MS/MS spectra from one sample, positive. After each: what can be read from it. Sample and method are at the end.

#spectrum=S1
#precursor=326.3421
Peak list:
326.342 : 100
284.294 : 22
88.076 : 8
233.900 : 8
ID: Likely formula C21H43NO ([M+H]+, ion C21H44NO+). This scan alone may not settle the call. Observed at 583 s.
Peak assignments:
326.342: C21H44NO+ (precursor)
284.294: C18H38NO+ loss of C3H6
88.076: C4H10NO+

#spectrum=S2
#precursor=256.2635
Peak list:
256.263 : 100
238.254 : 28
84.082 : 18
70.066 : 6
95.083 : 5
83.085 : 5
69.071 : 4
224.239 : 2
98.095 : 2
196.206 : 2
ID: Ion formula C16H34NO+; adduct and structure open. This scan alone may not settle the call. Observed at 552 s.

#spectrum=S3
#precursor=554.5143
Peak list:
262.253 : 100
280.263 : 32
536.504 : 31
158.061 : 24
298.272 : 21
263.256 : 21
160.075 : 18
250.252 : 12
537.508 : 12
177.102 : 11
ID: Tentatively the lipid Cer 34:1;O3 (C34H67NO4, [M+H]+). Observed at 642 s.
Peak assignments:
536.504: C34H66NO3+ loss of H2O
280.263: C18H34NO+
262.253: C18H32N+
250.252: C17H32N+

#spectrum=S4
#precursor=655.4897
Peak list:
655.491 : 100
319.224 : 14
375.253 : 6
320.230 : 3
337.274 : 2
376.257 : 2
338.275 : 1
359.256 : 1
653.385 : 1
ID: Likely formula C39H68O6 ([M+Na]+, ion C39H68NaO6+). Observed at 651 s.
Peak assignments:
655.491: C39H68NaO6+ (precursor)
375.253: C23H35O4+
337.274: C21H37O3+
319.224: C18H32NaO3+

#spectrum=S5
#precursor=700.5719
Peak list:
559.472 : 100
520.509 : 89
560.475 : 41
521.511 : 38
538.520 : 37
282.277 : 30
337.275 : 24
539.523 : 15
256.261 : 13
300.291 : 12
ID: Ion formula C40H78NO8+; adduct and structure open. Observed at 621 s.

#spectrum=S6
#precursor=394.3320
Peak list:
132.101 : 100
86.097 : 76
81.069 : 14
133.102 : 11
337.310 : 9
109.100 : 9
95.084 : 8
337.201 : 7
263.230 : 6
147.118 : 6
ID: Probably FA 18:2 amide of leucine, C24H43NO3, as [M+H]+. This scan alone may not settle the call. Observed at 517 s.
Peak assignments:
337.310: C22H41O2+ loss of C2H3NO
132.101: C6H14NO2+
109.100: C8H13+
86.097: C5H12N+

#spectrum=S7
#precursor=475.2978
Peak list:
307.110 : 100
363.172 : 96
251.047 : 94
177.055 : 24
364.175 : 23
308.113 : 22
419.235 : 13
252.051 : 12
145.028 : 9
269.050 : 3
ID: [M+H]+ of C28H43O4P; best candidate, uncertain: bis(2,4-ditert-butylphenyl) hydrogen phosphate, CC(C)(C)c1ccc(OP(=O)(O)Oc2ccc(C(C)(C)C)cc2C(C)(C)C)c(C(C)(C)C)c1. Observed at 502 s.
Peak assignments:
419.235: C24H36O4P+ loss of C4H8
363.172: C20H28O4P+ loss of C8H16
307.110: C16H20O4P+ loss of C12H24
251.047: C12H12O4P+
Possible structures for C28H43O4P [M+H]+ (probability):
bis(2,4-ditert-butylphenyl) hydrogen phosphate, CC(C)(C)c1ccc(OP(=O)(O)Oc2ccc(C(C)(C)C)cc2C(C)(C)C)c(C(C)(C)C)c1 (55%)
none of these (45%)

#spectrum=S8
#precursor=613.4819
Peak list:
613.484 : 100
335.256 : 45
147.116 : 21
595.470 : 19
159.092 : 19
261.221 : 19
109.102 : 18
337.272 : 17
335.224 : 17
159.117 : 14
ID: Best ion formula, uncertain: C39H65O5+. Observed at 578 s.
Peak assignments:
613.484: C39H65O5+ (precursor)
595.470: C39H63O4+ loss of H2O
337.272: C21H37O3+
335.256: C21H35O3+
261.221: C18H29O+
159.117: C12H15+
147.116: C11H15+
109.102: C8H13+

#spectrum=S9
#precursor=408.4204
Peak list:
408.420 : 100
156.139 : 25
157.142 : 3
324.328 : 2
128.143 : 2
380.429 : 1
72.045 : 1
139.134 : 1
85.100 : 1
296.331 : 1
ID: Likely formula C27H53NO ([M+H]+, ion C27H54NO+). Observed at 662 s.
Peak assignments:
408.420: C27H54NO+ (precursor)
156.139: C9H18NO+
128.143: C8H18N+
72.045: C3H6NO+

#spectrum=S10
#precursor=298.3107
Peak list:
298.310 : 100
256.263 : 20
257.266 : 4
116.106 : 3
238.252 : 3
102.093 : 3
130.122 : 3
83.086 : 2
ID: Likely formula C19H39NO ([M+H]+, ion C19H40NO+). Observed at 557 s.
Peak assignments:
298.310: C19H40NO+ (precursor)
256.263: C16H34NO+ loss of C3H6
238.252: C16H32N+ loss of C3H8O
130.122: C7H16NO+ loss of C12H24
116.106: C6H14NO+ loss of C13H26
83.086: C6H11+

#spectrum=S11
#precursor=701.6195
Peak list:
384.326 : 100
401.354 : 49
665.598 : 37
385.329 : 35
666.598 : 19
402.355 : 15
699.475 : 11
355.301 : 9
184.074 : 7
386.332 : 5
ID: Best ion formula, uncertain: C44H81N2O4+. Class: Fatty Acyls. Observed at 577 s.
Peak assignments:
665.598: C44H77N2O2+ loss of 2 H2O
401.354: C26H45N2O+
384.326: C26H42NO+
Possible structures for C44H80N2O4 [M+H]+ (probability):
CCCCCCC(O)CCCCCCCCCCC(=O)NCc1cccc(CNC(=O)CCCCCCCCCCC(O)CCCCCC)c1 (28%)
CCCCCCC(O)CCCCCCCCCCC(=O)NCc1ccc(CNC(=O)CCCCCCCCCCC(O)CCCCCC)cc1 (17%)
CCCCCCCC(O)CCCCCCCCCC(=O)NCc1cccc(CNC(=O)CCCCCCCCCC(O)CCCCCCC)c1 (3%)
none of these (52%)

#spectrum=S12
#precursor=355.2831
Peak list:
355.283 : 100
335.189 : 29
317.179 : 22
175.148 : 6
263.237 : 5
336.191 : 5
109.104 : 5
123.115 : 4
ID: Best ion formula, uncertain: C21H39O4+. This scan alone may not settle the call. Observed at 492 s.

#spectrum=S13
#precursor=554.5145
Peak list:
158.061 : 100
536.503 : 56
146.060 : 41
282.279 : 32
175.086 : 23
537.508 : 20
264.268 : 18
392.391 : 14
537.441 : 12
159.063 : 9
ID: Ion formula C34H68NO4+; adduct and structure open. Observed at 612 s.

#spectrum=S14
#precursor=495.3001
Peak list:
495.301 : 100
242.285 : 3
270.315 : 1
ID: Best ion formula, uncertain: C33H39N2O2+. This scan alone may not settle the call. Observed at 589 s.

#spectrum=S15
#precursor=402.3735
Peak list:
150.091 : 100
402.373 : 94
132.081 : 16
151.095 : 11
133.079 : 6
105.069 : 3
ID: Likely formula C27H47NO ([M+H]+, ion C27H48NO+). Observed at 632 s.
Peak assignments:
402.373: C27H48NO+ (precursor)
150.091: C9H12NO+
132.081: C9H10N+
Possible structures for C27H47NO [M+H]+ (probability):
N-octadecyl-3-phenylpropanamide, CCCCCCCCCCCCCCCCCCNC(=O)CCc1ccccc1 (18%)
CCCCCCCCCCCCCCCCCCNC(=O)c1ccc(CC)cc1 (in silico) (11%)
none of these (71%)

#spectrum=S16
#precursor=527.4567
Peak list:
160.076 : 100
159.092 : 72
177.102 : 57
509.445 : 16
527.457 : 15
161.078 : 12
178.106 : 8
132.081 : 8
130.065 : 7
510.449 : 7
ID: [M+H]+ of C34H58N2O2; probably N-lignoceroyl-5-hydroxytryptamide, CCCCCCCCCCCCCCCCCCCCCCCC(=O)NCCc1c[nH]c2ccc(O)cc12 or a near isomer. Observed at 668 s.
Peak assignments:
527.457: C34H59N2O2+ (precursor)
509.445: C34H57N2O+ loss of H2O
177.102: C10H13N2O+
160.076: C10H10NO+
159.092: C10H11N2+
132.081: C9H10N+
130.065: C9H8N+
Possible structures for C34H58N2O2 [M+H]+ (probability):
N-lignoceroyl-5-hydroxytryptamide, CCCCCCCCCCCCCCCCCCCCCCCC(=O)NCCc1c[nH]c2ccc(O)cc12 (79%)
none of these (21%)

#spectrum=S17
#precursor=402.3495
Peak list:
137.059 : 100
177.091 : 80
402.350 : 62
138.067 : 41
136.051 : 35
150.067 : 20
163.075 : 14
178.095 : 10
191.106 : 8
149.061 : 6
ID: Formula candidates: C23H49NO2P+ (69% of fragment height). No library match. Observed at 638 s.

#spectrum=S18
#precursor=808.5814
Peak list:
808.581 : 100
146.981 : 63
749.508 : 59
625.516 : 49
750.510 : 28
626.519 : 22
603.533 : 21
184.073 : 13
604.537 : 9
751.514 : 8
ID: Likely formula C44H84NO8P ([M+Na]+, ion C44H84NNaO8P+). Class: Glycerophospholipids. Observed at 543 s.
Peak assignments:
808.581: C44H84NNaO8P+ (precursor)
749.508: C41H75NaO8P+ loss of C3H9N
146.981: C2H5NaO4P+

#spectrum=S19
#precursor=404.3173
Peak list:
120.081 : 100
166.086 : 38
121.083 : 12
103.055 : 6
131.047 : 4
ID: [M+H]+ of C25H41NO3; probably Phe-C16:0, CCCCCCCCCCCCCCCC(=O)NC(Cc1ccccc1)C(=O)O or a near isomer. Class: Carboxylic acids and derivatives. Observed at 531 s.
Peak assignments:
166.086: C9H12NO2+
120.081: C8H10N+
103.055: C8H7+
Possible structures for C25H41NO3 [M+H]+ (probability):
Phe-C16:0, CCCCCCCCCCCCCCCC(=O)NC(Cc1ccccc1)C(=O)O (83%)
none of these (17%)

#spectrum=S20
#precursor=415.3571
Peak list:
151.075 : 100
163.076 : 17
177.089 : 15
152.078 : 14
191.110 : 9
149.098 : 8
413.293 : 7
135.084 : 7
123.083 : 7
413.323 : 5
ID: Best ion formula, uncertain: C28H47O2+. Class: Prenol lipids. This scan alone may not settle the call. Observed at 625 s.
Peak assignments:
163.076: C10H11O2+
151.075: C9H11O2+
Possible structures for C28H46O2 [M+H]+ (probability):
CC(C)=CCCC(C)CCCC(C)CCCC1(C)CCc2cc(O)c(C)c(C)c2O1 (23%)
CC(C)=CCCC(C)CCCC(C)CCCC1(C)CCc2c(C)c(O)cc(C)c2O1 (11%)
none of these (66%)

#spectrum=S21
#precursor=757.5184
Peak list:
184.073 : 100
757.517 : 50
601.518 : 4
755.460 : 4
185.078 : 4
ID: Best ion formula, uncertain: C41H75NO9P+. The selected precursor is its M+1 isotope peak. Observed at 597 s.

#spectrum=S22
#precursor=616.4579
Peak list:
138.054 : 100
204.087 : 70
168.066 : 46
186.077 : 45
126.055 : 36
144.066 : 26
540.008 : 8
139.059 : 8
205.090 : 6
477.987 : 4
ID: Likely formula C37H61NO6 ([M+H]+, ion C37H62NO6+). Observed at 554 s.
Peak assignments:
204.087: C8H14NO5+
186.077: C8H12NO4+
168.066: C8H10NO3+
144.066: C6H10NO3+
138.054: C7H8NO2+
126.055: C6H8NO2+

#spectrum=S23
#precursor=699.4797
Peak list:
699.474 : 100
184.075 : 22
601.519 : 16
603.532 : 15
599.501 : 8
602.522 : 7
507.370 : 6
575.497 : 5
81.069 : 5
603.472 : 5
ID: Low-mass fragments fit 81.069 C6H9+. Formula: undetermined. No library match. Observed at 573 s.

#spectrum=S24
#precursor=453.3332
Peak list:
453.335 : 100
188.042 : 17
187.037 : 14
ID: Best ion formula, uncertain: C28H46NaO3+. Another ion of the same compound would help confirm this. Observed at 630 s.

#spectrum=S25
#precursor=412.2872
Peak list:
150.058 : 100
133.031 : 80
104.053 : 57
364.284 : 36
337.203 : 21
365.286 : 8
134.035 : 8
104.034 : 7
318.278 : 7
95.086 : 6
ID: Tentatively the lipid FA 18:2 amide of methionine (C23H41NO3S, [M+H]+). Observed at 498 s.
Peak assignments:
364.284: C22H38NO3+ loss of CH4S
318.278: C21H36NO+ loss of C2H6O2S
150.058: C5H12NO2S+
133.031: C5H9O2S+
104.053: C4H10NS+
104.034: C3H6NO3+
95.086: C7H11+

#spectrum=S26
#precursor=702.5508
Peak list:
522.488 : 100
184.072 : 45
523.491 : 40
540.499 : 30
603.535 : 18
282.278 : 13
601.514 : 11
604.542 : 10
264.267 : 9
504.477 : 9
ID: Mass differences fit C6H10O5 to 540.499, C6H12O6 to 522.488. Formula: undetermined. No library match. Observed at 595 s.

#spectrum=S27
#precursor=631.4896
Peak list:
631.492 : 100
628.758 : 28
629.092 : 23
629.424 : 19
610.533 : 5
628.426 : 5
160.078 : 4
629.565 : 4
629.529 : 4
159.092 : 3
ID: Best ion formula, uncertain: C37H68NaO6+. Observed at 669 s.

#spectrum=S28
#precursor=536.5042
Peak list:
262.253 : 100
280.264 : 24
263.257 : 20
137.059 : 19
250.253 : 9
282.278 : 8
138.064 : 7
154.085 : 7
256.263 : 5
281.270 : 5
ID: Tentatively the lipid Cer 34:2;O2 (C34H65NO3, [M+H]+). Observed at 664 s.
Peak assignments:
282.278: C18H36NO+
280.264: C18H34NO+
262.253: C18H32N+
256.263: C16H34NO+
250.253: C17H32N+
137.059: C8H9O2+

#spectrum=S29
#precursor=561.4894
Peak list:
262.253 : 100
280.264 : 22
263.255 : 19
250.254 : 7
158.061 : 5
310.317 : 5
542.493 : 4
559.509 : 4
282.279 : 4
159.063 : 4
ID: Best ion formula, uncertain: C36H65O4+. This scan alone may not settle the call. Some main peaks are unassigned, so the spectrum may be mixed. Observed at 642 s.

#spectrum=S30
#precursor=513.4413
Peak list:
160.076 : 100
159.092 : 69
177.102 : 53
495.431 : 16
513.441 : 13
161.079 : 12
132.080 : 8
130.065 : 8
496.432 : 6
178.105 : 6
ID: [M+H]+ of C33H56N2O2; probably N-[2-(5-hydroxy-1H-indol-3-yl)ethyl]tricosanamide, CCCCCCCCCCCCCCCCCCCCCCC(=O)NCCc1c[nH]c2ccc(O)cc12 or a near isomer. Class: Indoles and derivatives. Observed at 650 s.
Peak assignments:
513.441: C33H57N2O2+ (precursor)
495.431: C33H55N2O+ loss of H2O
177.102: C10H13N2O+
160.076: C10H10NO+
159.092: C10H11N2+
132.080: C9H10N+
130.065: C9H8N+
Possible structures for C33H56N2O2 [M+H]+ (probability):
N-[2-(5-hydroxy-1H-indol-3-yl)ethyl]tricosanamide, CCCCCCCCCCCCCCCCCCCCCCC(=O)NCCc1c[nH]c2ccc(O)cc12 (73%)
none of these (27%)

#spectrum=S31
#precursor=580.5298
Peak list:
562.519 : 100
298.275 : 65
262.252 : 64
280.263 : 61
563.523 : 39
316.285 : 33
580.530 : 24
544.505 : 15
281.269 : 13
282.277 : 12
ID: Tentatively the lipid Cer 36:2;O3 (C36H69NO4, [M+H]+). Observed at 648 s.
Peak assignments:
580.530: C36H70NO4+ (precursor)
562.519: C36H68NO3+ loss of H2O
316.285: C18H38NO3+
298.275: C18H36NO2+
280.263: C18H34NO+
262.252: C18H32N+

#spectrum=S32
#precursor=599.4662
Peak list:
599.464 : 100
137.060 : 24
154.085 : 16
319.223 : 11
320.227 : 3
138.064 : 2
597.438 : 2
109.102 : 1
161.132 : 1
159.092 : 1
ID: Best ion formula, uncertain: C36H64NaO5+. This scan alone may not settle the call. Observed at 617 s.
Peak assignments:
599.464: C36H64NaO5+ (precursor)
319.223: C18H32NaO3+
161.132: C12H17+
137.060: C8H9O2+

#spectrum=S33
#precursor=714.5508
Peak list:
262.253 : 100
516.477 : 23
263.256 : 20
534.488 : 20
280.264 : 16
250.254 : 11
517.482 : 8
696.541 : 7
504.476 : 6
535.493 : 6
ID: Tentatively the lipid HexCer 34:2;O3 (C40H75NO9, [M+H]+). Observed at 598 s.
Peak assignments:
696.541: C40H74NO8+ loss of H2O
534.488: C34H64NO3+ loss of C6H12O6
516.477: C34H62NO2+ loss of C6H14O7
504.476: C33H62NO2+
280.264: C18H34NO+
262.253: C18H32N+
250.254: C17H32N+

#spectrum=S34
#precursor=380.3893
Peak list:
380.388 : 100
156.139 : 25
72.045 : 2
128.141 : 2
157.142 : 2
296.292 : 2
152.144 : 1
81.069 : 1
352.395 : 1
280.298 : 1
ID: Ion formula C25H50NO+; adduct and structure open. This scan alone may not settle the call. Observed at 624 s.
Peak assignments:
380.388: C25H50NO+ (precursor)
156.139: C9H18NO+
152.144: C10H18N+
81.069: C6H9+
72.045: C3H6NO+

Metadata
Source given for the study: food metagenome
Instrument: maXis
Run details: method: C18 reverse phase UHPLC, ESI positive, Bruker maXis impact HD; setting: solid material, frozen; extract: ethanol-water (19:1); food category: food_source_plant; material: Amaranth_Flakes
Data set: GFOP - Food - Beverage - Data set 1
